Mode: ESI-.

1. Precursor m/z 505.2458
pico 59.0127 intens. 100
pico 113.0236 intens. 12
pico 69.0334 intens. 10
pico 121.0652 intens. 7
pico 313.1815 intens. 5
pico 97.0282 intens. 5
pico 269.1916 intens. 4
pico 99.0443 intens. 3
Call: Formula candidates: C28H33N4O5- 0.17. Energy setting: 27.5.

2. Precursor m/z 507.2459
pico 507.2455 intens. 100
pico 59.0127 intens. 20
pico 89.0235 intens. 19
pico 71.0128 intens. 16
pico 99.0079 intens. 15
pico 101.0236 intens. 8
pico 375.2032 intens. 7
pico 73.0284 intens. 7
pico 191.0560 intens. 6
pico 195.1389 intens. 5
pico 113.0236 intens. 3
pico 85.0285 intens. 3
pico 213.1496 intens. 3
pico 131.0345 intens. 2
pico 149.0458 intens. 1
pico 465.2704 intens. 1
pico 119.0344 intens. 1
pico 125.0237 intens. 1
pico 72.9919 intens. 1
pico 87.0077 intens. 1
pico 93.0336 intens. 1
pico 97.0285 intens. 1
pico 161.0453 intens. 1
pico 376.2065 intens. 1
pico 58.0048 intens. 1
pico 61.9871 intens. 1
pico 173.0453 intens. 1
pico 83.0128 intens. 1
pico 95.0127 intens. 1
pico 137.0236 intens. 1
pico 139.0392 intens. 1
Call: Mass differences fit C5H8O4 to 375.2032. Formula candidates: C24H35N4O8- 0.13. Energy setting: 27.5.

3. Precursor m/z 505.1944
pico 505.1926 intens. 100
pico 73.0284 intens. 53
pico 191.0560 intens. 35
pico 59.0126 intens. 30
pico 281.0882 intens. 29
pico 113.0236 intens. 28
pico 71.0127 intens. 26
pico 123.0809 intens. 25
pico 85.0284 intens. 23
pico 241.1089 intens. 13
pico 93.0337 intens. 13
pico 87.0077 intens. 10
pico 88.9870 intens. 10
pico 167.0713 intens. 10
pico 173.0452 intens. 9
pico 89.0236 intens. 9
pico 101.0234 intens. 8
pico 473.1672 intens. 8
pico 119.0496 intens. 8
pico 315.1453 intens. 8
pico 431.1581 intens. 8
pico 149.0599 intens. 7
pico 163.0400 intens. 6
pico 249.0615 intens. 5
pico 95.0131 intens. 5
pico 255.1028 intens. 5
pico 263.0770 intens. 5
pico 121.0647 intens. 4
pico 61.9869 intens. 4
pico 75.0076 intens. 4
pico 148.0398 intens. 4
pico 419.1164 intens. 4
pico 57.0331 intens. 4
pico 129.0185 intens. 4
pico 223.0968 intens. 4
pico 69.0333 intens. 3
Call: Formula candidates: C23H29N4O9- 0.14. Energy setting: 27.5.

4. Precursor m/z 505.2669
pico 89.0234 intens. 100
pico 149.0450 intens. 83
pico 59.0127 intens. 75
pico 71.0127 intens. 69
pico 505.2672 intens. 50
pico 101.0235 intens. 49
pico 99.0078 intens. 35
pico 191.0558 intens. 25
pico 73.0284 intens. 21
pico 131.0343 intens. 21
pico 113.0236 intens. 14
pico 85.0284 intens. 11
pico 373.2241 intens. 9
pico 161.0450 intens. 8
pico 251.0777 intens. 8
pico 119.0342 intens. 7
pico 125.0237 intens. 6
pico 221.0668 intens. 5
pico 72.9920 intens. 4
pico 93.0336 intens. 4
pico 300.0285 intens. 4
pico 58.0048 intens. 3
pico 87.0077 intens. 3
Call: Formula candidates: C25H37N4O7- 0.13. Energy setting: 27.5.

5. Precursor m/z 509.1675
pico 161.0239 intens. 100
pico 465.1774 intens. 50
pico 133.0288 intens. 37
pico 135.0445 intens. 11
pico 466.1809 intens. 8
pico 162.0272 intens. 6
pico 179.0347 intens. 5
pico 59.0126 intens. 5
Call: Mass differences fit CO2 to 465.1774. Formula candidates: C25H25N4O8- 0.14. Energy setting: 27.5.

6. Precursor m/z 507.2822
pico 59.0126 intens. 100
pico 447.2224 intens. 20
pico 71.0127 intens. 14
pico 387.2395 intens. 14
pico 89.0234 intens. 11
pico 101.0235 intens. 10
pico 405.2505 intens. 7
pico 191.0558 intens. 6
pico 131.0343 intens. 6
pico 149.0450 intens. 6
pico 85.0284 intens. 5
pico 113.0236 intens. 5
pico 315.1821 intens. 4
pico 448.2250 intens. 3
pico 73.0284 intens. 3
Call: Formula candidates: C25H39N4O7- 0.11. Energy setting: 27.5.

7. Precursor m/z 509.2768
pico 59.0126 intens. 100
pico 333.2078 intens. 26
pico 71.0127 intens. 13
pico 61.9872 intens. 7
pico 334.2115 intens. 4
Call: Formula candidates: C28H37N4O5- 0.09. Energy setting: 27.5.

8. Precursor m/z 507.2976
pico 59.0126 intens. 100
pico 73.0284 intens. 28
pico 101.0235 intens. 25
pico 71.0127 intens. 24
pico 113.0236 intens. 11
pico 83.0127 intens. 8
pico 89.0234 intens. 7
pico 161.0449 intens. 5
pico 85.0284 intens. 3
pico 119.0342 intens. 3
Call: Formula candidates: C29H39N4O4- 0.15. Energy setting: 27.5.

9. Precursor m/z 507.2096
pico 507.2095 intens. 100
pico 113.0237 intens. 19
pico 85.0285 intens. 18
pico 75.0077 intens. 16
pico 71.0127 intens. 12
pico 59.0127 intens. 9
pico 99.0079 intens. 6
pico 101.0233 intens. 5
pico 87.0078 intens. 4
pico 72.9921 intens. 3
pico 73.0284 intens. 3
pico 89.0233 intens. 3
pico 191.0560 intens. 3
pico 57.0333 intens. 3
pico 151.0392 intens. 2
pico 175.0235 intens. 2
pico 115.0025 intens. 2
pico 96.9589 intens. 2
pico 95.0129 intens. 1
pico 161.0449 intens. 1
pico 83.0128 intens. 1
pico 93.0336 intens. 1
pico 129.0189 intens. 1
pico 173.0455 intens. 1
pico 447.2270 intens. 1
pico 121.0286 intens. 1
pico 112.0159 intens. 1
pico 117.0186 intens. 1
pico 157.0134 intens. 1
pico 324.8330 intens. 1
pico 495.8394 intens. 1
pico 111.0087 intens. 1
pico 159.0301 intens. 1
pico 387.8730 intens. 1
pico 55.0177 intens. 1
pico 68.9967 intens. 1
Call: Formula candidates: C23H31N4O9- 0.10. Energy setting: 27.5.

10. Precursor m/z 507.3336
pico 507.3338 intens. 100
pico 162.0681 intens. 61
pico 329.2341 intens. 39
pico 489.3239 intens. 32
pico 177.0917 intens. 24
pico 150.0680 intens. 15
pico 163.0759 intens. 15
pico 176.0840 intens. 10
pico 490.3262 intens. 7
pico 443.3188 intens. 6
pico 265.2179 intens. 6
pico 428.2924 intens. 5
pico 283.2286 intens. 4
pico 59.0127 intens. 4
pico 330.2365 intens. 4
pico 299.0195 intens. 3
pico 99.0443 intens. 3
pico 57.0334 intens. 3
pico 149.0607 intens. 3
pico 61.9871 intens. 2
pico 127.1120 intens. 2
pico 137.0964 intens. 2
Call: Ion formula probably C29H47O7-. Estimated probability 0.51. Energy setting: 27.5.
Annotated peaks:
149.0607 C9H9O2-
150.0680 C9H10O2-•
162.0681 C10H10O2-•
163.0759 C10H11O2-
176.0840 C11H12O2-•
177.0917 C11H13O2-
265.2179 C17H29O2-
283.2286 C17H31O3-
329.2341 C18H33O5-
443.3188 C28H43O4- (CH2O2 + H2O lost)
489.3239 C29H45O6- (H2O lost)
507.3338 C29H47O7- (precursor)

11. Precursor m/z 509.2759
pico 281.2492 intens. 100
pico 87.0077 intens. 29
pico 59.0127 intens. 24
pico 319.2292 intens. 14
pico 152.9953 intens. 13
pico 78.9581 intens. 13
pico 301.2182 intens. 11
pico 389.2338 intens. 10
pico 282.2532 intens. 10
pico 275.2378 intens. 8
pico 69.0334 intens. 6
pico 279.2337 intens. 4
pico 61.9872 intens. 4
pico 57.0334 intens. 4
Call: Ion formula probably C27H41O9-. Estimated probability 0.70. Energy setting: 27.5.
Annotated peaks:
275.2378 C19H31O-
279.2337 C18H31O2-
281.2492 C18H33O2-
301.2182 C20H29O2-
319.2292 C20H31O3-
389.2338 C23H33O5-

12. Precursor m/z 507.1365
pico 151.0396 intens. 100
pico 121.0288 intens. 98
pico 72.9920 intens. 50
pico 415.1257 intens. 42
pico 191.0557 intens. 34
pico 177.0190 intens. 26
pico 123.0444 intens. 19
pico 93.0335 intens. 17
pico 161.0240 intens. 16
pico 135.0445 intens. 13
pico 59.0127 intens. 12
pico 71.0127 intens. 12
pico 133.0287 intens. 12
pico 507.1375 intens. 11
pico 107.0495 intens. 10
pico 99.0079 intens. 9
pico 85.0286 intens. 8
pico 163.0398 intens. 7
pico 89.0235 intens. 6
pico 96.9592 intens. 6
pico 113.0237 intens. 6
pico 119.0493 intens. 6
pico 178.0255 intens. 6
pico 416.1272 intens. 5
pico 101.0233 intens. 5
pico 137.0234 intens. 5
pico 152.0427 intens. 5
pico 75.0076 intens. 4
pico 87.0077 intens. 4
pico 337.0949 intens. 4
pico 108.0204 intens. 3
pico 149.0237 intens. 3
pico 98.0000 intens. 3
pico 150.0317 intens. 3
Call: Likely formula C20H28O15 ([M-H]-, ion C20H27O15-). Estimated probability 0.72. Energy setting: 27.5.
Annotated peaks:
113.0237 C5H5O3-
121.0288 C7H5O2-
135.0445 C8H7O2-
151.0396 C8H7O3-
161.0240 C9H5O3-
163.0398 C9H7O3-
177.0190 C9H5O4-
191.0557 C7H11O6-
415.1257 C18H23O11- (C2H4O4 lost)
507.1375 C20H27O15- (precursor)

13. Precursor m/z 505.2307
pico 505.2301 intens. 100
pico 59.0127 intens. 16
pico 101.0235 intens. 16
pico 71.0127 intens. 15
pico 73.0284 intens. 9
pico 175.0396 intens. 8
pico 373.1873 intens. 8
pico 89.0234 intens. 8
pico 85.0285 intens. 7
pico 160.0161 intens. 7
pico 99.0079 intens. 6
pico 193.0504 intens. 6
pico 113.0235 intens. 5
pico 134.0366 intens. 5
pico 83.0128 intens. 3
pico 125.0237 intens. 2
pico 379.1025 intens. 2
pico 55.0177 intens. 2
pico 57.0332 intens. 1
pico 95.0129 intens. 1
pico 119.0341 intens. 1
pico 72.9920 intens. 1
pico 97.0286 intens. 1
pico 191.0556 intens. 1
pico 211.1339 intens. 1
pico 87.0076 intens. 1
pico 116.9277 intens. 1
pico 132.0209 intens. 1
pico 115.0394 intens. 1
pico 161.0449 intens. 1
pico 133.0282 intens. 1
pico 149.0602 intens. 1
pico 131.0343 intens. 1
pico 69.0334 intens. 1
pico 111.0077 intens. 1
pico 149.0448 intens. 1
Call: Formula candidates: C24H33N4O8- 0.15. Energy setting: 27.5.

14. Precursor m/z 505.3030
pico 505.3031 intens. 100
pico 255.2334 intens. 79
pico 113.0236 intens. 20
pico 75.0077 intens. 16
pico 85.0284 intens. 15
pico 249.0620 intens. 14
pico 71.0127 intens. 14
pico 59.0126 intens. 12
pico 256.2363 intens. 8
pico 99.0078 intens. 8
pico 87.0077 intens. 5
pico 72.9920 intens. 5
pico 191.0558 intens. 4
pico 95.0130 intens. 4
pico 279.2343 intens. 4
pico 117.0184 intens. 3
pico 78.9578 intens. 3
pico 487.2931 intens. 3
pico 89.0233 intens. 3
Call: Formula candidates: C26H41N4O6- 0.16. Energy setting: 27.5.

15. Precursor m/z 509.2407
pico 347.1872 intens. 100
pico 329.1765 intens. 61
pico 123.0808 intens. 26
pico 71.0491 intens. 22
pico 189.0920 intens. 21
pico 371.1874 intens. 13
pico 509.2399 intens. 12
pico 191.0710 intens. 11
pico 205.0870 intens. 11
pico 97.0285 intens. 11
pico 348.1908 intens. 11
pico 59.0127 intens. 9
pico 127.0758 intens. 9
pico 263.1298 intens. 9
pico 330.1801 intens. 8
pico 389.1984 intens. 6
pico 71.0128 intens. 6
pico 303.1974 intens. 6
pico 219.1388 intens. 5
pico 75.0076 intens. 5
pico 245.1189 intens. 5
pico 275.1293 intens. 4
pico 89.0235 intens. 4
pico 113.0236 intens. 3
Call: Likely formula C26H38O10 ([M-H]-, ion C26H37O10-). Estimated probability 0.71. Energy setting: 27.5.
Annotated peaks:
123.0808 C8H11O-
127.0758 C7H11O2-
189.0920 C12H13O2-
191.0710 C11H11O3-
205.0870 C12H13O3-
219.1388 C14H19O2-
245.1189 C15H17O3-
263.1298 C15H19O4-
275.1293 C16H19O4-
303.1974 C19H27O3-
329.1765 C20H25O4-
347.1872 C20H27O5-
371.1874 C22H27O5-
389.1984 C22H29O6-
509.2399 C26H37O10- (precursor)

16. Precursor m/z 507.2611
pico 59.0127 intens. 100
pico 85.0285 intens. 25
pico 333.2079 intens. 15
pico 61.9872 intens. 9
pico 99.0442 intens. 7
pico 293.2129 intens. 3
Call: Formula candidates: C28H35N4O5- 0.20. Energy setting: 27.5.

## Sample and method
Study organism: Solidago canadensis
Instrument: Q Exactive
Study: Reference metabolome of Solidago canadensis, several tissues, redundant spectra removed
